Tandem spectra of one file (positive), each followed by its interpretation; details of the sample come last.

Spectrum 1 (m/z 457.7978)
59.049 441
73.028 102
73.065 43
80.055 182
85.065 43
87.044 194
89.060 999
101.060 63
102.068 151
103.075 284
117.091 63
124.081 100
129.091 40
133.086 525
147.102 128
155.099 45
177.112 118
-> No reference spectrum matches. No confident formula. Low-mass fragments fit 133.086 C6H13O3+, 117.091 C6H13O2+, 103.075 C5H11O2+, 101.060 C5H9O2+, 89.060 C4H9O2+, 87.044 C4H7O2+, 73.028 C3H5O2+, 59.049 C3H7O+. Commonly read as 133.086 (polyethylene glycol unit), 89.060 (polyethylene glycol unit), though other structures fit. RT = 921 s

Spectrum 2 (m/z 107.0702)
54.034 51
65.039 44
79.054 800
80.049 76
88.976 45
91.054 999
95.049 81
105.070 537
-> Composition C4H11O3+; not identified further. This scan alone may not settle the call. RT = 922 s

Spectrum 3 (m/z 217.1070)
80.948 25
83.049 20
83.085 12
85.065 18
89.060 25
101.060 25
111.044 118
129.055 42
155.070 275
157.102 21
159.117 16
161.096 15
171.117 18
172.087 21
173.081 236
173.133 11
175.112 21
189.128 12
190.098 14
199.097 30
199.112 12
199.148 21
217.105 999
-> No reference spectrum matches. Candidate ion formulas, none certain: C10H17O5+ (score 0.89, explains 64%). If right, neutral C10H16O5, [M+H]+. Assuming C10H17O5+: assigned ions: 199.097 C10H15O4+, 173.081 C8H13O4+, 155.070 C8H11O3+, 129.055 C6H9O3+, 111.044 C6H7O2+, 101.060 C5H9O2+, 89.060 C4H9O2+, 85.065 C5H9O+, 83.085 C6H11+, 83.049 C5H7O+. Mass differences fit H2O to 199.097. RT = 922 s

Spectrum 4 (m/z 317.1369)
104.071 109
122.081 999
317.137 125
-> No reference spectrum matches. Candidate ion formulas, none certain: C12H22N4O4P+ (score 0.68, explains 86%). If right, neutral C12H21N4O4P, [M+H]+. Low-mass fragments fit 122.081 C4H12NO3+, 104.071 C4H10NO2+. RT = 923 s

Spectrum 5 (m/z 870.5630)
87.044 342 C4H7O2+
89.060 999 C4H9O2+
131.070 49 C6H11O3+
133.086 414 C6H13O3+
177.112 56 C8H17O4+
-> Ion formula probably C39H84NO19+. Class: Organooxygen compounds. Estimated probability 0.51. RT = 923 s.
Structure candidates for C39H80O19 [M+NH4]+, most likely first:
9% CCCOCCOCCOCCOCCOCCOCCOCCOCCOCCOCCOCCOCCOCCOCCOCCOCCOCCOCCO
4% COCCOCCOCCOCCOCC(CCOCCOCCOCCOCCO)(CCOCCOCCOCCOCCO)COCCOCCOCCOC
87% none of these

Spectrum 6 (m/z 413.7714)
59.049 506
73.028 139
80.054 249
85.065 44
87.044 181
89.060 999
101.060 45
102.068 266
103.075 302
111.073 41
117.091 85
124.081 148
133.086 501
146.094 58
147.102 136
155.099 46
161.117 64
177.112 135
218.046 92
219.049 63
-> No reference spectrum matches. No confident formula. Low-mass fragments fit 161.117 C8H17O3+, 117.091 C6H13O2+, 103.075 C5H11O2+, 89.060 C4H9O2+, 87.044 C4H7O2+, 73.028 C3H5O2+, 59.049 C3H7O+. Commonly read as 89.060 (polyethylene glycol unit), though other structures fit. RT = 924 s

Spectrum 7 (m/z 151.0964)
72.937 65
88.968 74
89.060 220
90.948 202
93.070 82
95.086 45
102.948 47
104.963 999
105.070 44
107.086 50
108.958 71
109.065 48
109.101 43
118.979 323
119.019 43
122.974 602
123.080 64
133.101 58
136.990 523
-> Ion C6H15O4+, likely [M+H]+ of C6H14O4; structure open. Some main peaks are unassigned, so the spectrum may be mixed. RT = 924 s

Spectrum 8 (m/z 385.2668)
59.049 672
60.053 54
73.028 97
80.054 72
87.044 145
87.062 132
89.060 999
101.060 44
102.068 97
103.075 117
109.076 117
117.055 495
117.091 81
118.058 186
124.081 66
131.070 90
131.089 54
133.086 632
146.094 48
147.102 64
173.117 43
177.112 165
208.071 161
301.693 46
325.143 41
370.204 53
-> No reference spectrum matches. No confident formula. Low-mass fragments fit 147.102 C7H15O3+, 131.070 C6H11O3+, 117.055 C5H9O3+, 109.076 C6H9N2+, 103.075 C5H11O2+, 89.060 C4H9O2+, 87.044 C4H7O2+, 73.028 C3H5O2+, 59.049 C3H7O+. Commonly read as 89.060 (polyethylene glycol unit), though other structures fit. RT = 924 s

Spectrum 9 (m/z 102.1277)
56.050 11
57.070 6 C4H9+ (loss of C2H7N)
58.065 68 C3H8N+ (loss of C3H8)
60.045 7
72.081 25 C4H10N+ (loss of C2H6)
74.060 45
74.096 121 C4H12N+ (loss of C2H4)
84.081 6
85.028 17
102.128 999 C6H16N+ precursor
-> [M+H]+ of C6H15N, probably Triethylamine, CCN(CC)CC. Class: Organonitrogen compounds. Estimated probability 0.75. RT = 925 s.
Structure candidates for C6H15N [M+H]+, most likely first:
75% Triethylamine, CCN(CC)CC
25% none of these

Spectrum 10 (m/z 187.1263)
83.086 134 C6H11+
88.022 951 C3H6NS+ (loss of C6H13N)
105.048 46 C3H9N2S+ (loss of C6H10)
109.101 46 C8H13+ (loss of CH6N2S)
142.069 46 C7H12NS+ (loss of C2H7N)
145.101 74
159.092 62
187.126 999 C9H19N2S+ precursor
-> Tentatively 3-cyclohexyl-1,1-dimethylthiourea, CN(C)C(=S)NC1CCCCC1 (C9H18N2S, [M+H]+). Estimated probability 0.54. RT = 925 s.
Structure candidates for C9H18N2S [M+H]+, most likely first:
54% 3-cyclohexyl-1,1-dimethylthiourea, CN(C)C(=S)NC1CCCCC1
46% none of these

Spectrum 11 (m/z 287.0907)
91.054 358 C7H7+
167.034 90 C8H7O4+
213.091 534 C14H13O2+ (loss of C2H2O3)
226.062 96
241.086 999 C15H13O3+ (loss of CH2O2)
269.080 235 C16H13O4+ (loss of H2O)
287.091 49 C16H15O5+ precursor
-> Ion C16H15O5+, likely [M+H]+ of C16H14O5; structure open. Estimated probability 0.85. RT = 926 s

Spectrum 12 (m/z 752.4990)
59.049 150 C3H7O+
87.044 159 C4H7O2+
89.060 999 C4H9O2+
101.060 48 C5H9O2+
103.075 109 C5H11O2+
133.086 478 C6H13O3+
147.102 77 C7H15O3+
177.112 65 C8H17O4+
-> Ion C34H74NO16+, likely [M+NH4]+ of C34H70O16; structure open. Class: Organooxygen compounds. Estimated probability 0.83. RT = 926 s

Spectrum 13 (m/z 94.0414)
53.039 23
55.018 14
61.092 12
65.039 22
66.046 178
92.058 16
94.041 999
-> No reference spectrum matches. No confident formula. Mass differences fit CO to 66.046. Low-mass fragments fit 65.039 C5H5+, 55.018 C3H3O+, 53.039 C4H5+. RT = 927 s

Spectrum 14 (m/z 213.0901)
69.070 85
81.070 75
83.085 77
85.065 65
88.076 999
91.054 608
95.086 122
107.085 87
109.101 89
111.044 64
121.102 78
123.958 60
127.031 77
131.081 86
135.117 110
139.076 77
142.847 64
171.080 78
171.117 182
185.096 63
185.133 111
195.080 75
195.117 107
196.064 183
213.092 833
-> Ion formula probably C14H13O2+. This scan alone may not settle the call. RT = 928 s

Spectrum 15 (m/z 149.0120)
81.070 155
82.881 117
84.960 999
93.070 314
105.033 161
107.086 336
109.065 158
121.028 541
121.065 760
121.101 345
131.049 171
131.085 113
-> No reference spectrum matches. No confident formula. RT = 929 s

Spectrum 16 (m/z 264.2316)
58.065 57 C3H8N+
219.174 999 C15H23O+ (loss of C2H7N)
264.232 117 C17H30NO+ precursor
-> Ion formula probably C17H30NO+. Estimated probability 0.57. RT = 929 s

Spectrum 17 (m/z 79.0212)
61.011 195 C2H5S+ (loss of H2O)
62.019 44
63.998 519
79.021 999 C2H7OS+ precursor
-> Best structure, with high confidence: Dimethyl sulfoxide, C[S+](C)[O-] (C2H6OS, [M+H]+). Estimated probability 0.90. RT = 931 s.
Structure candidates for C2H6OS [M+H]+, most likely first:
90% Dimethyl sulfoxide, C[S+](C)[O-]
10% none of these

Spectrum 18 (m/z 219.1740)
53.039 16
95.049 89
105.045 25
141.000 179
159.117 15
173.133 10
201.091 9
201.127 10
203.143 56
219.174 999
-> Ion C15H23O+, likely [M+H]+ of C15H22O; structure open. RT = 931 s

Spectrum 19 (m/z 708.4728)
59.049 112 C3H7O+
87.044 192 C4H7O2+
89.060 999 C4H9O2+
103.075 45 C5H11O2+
131.070 46 C6H11O3+
133.086 498 C6H13O3+
177.112 75 C8H17O4+
-> Ion C32H70NO15+, likely [M+NH4]+ of C32H66O15; structure open. Class: Organooxygen compounds. Estimated probability 0.85. RT = 931 s

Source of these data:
Mass spectrometer: Q Exactive HF
Study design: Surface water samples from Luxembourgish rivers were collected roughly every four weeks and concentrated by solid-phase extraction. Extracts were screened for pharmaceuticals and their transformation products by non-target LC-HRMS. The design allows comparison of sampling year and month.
Method: LC-HRMS Q Exactive HF, positive mode
Material: river surface water
Setting: river, Luxembourg monitoring
Extract: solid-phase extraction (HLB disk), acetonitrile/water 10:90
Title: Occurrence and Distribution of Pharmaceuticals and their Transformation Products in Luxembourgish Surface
